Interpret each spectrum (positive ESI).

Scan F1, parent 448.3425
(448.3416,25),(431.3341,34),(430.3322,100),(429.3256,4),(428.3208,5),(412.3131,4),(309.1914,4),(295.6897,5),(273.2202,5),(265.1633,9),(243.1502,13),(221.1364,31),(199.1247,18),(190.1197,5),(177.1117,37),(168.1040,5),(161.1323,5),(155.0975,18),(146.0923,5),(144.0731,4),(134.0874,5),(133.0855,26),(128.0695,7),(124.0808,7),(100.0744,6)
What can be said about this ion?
Best ion formula, uncertain: C27H46NO4+. The call may need more than this one scan. Eluted at 303 s.
Peak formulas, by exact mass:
  128.0695 C6H10NO2+
  161.1323 C12H17+
  273.2202 C19H29O+
  430.3322 C27H44NO3+ loss of H2O
  448.3416 precursor

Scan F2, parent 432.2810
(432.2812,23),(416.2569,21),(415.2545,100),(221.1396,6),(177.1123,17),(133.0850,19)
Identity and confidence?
Likely Nonaethylene glycol, OCCOCCOCCOCCOCCOCCOCCOCCOCCO (C18H38O10, [M+NH4]+). Likely class: Organooxygen compounds. Eluted at 227 s.
Structure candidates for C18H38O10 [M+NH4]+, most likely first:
  Nonaethylene glycol, OCCOCCOCCOCCOCCOCCOCCOCCOCCO: 86%
  not listed: 14%
Peak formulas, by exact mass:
  415.2545 C18H39O10+ loss of NH3
  432.2812 precursor

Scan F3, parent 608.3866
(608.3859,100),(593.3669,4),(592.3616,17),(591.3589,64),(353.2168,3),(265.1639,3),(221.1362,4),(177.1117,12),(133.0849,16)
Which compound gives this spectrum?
Likely HO-PEG13-OH, OCCOCCOCCOCCOCCOCCOCCOCCOCCOCCOCCOCCOCCO (C26H54O14, [M+NH4]+). Eluted at 250 s.
Structure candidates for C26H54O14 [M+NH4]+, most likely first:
  HO-PEG13-OH, OCCOCCOCCOCCOCCOCCOCCOCCOCCOCCOCCOCCOCCO: 74%
  not listed: 26%
Peak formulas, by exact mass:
  591.3589 C26H55O14+ loss of NH3
  608.3859 precursor

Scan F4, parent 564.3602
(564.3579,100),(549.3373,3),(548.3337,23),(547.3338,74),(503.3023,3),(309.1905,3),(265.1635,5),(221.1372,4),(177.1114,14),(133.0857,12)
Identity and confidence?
Likely dodecaethylene glycol, OCCOCCOCCOCCOCCOCCOCCOCCOCCOCCOCCOCCO (C24H50O13, [M+NH4]+). Eluted at 246 s.
Structure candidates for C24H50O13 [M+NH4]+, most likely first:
  dodecaethylene glycol, OCCOCCOCCOCCOCCOCCOCCOCCOCCOCCOCCOCCO: 81%
  not listed: 19%
Peak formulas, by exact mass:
  547.3338 C24H51O13+ loss of NH3
  564.3579 precursor

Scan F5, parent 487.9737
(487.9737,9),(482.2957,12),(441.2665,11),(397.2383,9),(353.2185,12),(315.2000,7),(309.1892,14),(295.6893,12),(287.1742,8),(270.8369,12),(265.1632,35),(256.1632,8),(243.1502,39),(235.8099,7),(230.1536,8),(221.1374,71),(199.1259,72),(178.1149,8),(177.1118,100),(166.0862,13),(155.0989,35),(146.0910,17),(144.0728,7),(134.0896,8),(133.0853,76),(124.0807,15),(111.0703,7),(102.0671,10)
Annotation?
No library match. Formula candidates: C15H20BrKN3O4S2+ (53% of fragment height). Eluted at 304 s.

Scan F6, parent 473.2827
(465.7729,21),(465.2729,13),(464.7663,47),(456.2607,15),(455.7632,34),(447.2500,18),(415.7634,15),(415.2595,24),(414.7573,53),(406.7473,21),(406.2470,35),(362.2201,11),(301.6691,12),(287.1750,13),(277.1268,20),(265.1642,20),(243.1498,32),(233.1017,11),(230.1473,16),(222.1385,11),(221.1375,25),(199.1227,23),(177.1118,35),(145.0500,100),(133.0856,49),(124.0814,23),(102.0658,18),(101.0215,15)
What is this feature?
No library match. No formula scored well. Small ions: 102.0658 C3H8N3O+. Eluted at 288 s.

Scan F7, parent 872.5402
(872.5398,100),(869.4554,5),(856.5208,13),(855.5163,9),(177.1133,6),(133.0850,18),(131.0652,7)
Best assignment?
Best ion formula, uncertain: C38H82NO20+. This scan alone may not settle the call. Eluted at 274 s.

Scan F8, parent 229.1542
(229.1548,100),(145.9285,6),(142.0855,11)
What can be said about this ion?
C11H21N2O3+; most likely C11H20N2O3 as [M+H]+. No structure assigned. This scan alone may not settle the call. Eluted at 31 s.
Peak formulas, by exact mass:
  142.0855 C7H12NO2+ loss of C4H9NO
  229.1548 precursor

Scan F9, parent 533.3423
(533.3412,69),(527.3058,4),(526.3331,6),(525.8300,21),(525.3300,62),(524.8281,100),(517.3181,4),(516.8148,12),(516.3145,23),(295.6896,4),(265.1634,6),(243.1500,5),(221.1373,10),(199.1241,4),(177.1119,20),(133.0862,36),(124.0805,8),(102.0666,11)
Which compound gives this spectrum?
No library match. No formula scored well. Precursor loses NH3 to 516.3145. Eluted at 285 s.

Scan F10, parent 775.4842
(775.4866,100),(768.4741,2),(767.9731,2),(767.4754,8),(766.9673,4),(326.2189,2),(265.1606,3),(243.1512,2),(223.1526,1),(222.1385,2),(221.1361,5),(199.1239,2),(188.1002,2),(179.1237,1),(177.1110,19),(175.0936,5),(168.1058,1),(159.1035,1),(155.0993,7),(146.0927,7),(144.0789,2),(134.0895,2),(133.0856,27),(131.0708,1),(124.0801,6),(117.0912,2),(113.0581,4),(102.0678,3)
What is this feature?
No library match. No formula scored well. Small ions: 117.0912 C6H13O2+. Eluted at 308 s.

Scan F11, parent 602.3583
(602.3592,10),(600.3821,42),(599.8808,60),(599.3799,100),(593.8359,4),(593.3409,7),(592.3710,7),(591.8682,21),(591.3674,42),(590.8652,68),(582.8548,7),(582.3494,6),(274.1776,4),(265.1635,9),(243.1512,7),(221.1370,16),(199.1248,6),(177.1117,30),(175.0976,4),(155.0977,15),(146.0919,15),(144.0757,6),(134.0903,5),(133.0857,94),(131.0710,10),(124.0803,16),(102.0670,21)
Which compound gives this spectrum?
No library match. No formula scored well. Small ions: 144.0757 C5H10N3O2+. Eluted at 296 s.

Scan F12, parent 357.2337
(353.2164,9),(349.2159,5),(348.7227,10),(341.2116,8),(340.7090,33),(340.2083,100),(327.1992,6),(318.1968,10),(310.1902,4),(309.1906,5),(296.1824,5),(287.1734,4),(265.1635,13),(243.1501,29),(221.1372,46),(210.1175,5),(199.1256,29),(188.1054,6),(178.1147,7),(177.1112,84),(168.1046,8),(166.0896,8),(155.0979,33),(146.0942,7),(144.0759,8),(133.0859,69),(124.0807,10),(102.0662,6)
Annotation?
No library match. No formula scored well. Precursor loses NH3 to 340.2083. Small ions: 144.0759 C5H10N3O2+. Eluted at 260 s.

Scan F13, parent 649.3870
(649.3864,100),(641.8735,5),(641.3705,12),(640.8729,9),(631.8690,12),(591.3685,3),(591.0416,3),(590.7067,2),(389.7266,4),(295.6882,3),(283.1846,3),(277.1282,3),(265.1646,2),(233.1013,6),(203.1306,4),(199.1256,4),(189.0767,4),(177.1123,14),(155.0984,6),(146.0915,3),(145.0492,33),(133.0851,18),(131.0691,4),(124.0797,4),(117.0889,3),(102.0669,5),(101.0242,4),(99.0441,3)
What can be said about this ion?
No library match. No formula scored well. Small ions: 101.0242 C4H5O3+. Eluted at 307 s.

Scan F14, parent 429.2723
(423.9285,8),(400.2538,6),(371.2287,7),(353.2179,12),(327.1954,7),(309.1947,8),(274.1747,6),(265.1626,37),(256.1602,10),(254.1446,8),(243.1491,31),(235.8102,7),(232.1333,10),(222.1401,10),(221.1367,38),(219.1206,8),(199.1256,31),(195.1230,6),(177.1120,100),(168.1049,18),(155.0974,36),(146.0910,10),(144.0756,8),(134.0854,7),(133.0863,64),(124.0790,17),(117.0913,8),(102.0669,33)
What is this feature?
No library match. No formula scored well. Small ions: 144.0756 C5H10N3O2+, 117.0913 C6H13O2+. Eluted at 297 s.

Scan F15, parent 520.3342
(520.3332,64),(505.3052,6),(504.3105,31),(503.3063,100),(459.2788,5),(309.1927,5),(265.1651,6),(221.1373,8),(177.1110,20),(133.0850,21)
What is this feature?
Likely undecaethylene glycol, OCCOCCOCCOCCOCCOCCOCCOCCOCCOCCOCCO (C22H46O12, [M+NH4]+). Eluted at 240 s.
Structure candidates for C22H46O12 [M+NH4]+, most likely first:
  undecaethylene glycol, OCCOCCOCCOCCOCCOCCOCCOCCOCCOCCOCCO: 84%
  not listed: 16%
Peak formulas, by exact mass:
  459.2788 C20H43O11+ loss of C2H7NO
  503.3063 C22H47O12+ loss of NH3
  520.3332 precursor

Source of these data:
Organism: Homo sapiens
Acquired on: maXis
Study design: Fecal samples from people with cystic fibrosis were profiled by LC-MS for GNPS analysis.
Clinical group: cystic fibrosis
Material: feces
Title: CF Fecal study
Tags: cystic fibrosis, fecal
